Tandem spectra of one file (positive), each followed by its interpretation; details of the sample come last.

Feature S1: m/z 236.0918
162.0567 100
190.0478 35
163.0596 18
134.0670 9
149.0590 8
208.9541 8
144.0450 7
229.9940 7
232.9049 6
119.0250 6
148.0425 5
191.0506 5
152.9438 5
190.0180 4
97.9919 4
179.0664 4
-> Composition C12H14NO4+; not identified further. A better scan would help confirm this. Much of the strong signal is not assigned to this ion. It comes off at 2.9 min.

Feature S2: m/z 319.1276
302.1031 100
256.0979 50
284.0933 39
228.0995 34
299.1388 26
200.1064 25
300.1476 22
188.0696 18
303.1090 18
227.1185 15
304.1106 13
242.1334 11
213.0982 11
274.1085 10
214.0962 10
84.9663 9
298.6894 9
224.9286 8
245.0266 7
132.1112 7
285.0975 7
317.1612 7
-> Best ion formula, uncertain: C16H19N2O5+. A better scan would help confirm this. Confidence 0.77. It comes off at 3.3 min.
Assigned peaks: 302.1031 C16H16NO5+ (NH3 lost); 284.0933 C16H14NO4+ (H2O + NH3 lost); 274.1085 C15H16NO4+ (CH3NO lost); 256.0979 C15H14NO3+ (CH5NO2 lost); 227.1185 C14H15N2O+ (C2H4O4 lost); 200.1064 C13H14NO+ (C3H5NO4 lost); 188.0696 C11H10NO2+ (C5H9NO3 lost)

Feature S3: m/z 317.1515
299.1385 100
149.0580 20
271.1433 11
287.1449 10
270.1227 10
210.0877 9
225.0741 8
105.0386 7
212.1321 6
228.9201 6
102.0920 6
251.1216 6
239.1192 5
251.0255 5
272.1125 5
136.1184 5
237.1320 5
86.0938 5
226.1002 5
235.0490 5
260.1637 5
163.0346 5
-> Likely formula C17H20N2O4 ([M+H]+, ion C17H21N2O4+). A better scan would help confirm this. Confidence 0.74. It comes off at 3.2 min.
Assigned peaks: 299.1385 C17H19N2O3+ (H2O lost); 271.1433 C16H19N2O2+ (CH2O2 lost); 239.1192 C15H15N2O+ (C2H6O3 lost); 102.0920 C5H12NO+

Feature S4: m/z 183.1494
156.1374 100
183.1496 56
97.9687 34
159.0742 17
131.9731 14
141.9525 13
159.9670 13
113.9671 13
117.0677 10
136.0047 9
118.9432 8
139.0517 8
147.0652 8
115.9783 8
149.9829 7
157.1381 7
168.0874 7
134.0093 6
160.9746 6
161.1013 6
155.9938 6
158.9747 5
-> Composition C10H19N2O+; not identified further. A better scan would help confirm this. It comes off at 3.0 min.

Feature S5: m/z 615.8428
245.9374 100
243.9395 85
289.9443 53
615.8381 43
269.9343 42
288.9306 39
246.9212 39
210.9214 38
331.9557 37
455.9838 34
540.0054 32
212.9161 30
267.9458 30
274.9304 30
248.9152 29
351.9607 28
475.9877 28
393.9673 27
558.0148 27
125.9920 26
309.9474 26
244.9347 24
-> Reads as inorganic or metal-containing ion. A better scan would help confirm this. Confidence 0.76. It comes off at 3.1 min.

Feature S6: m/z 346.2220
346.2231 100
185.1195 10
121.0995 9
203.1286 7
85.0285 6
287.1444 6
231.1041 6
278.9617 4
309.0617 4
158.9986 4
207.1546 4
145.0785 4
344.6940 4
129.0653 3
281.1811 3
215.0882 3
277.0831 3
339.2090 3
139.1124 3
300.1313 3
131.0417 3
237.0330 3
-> A weak lead: CAR 10:1;O2, C17H31NO6, [M+H]+. It comes off at 2.9 min.

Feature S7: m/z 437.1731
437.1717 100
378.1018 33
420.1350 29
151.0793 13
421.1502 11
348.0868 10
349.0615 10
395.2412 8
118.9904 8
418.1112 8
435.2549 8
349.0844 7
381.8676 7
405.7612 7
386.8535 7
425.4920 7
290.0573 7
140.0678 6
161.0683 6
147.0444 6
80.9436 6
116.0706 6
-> Best ion formula, uncertain: C24H25N2O6+. A better scan would help confirm this. It comes off at 3.2 min.

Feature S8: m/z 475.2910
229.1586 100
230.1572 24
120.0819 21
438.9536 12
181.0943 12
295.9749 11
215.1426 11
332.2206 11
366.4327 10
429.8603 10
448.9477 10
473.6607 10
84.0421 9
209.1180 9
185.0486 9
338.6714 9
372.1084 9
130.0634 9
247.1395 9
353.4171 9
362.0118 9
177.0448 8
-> Best ion formula, uncertain: C25H39N4O5+. A better scan would help confirm this. Confidence 0.79. It comes off at 3.2 min.
Assigned peaks: 247.1395 C9H19N4O4+; 229.1586 C16H21O+; 215.1426 C15H19O+; 209.1180 C12H17O3+; 120.0819 C8H10N+

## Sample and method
Organism: Homo sapiens
MS platform: impact
Study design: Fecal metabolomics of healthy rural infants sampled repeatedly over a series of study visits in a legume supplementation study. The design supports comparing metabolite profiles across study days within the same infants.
Time: day 2
Clinical group: healthy
Material: feces
Extract: ethanol-water (9:1)
Method: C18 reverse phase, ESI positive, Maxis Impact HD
Title: Malawi Legume Study
Repository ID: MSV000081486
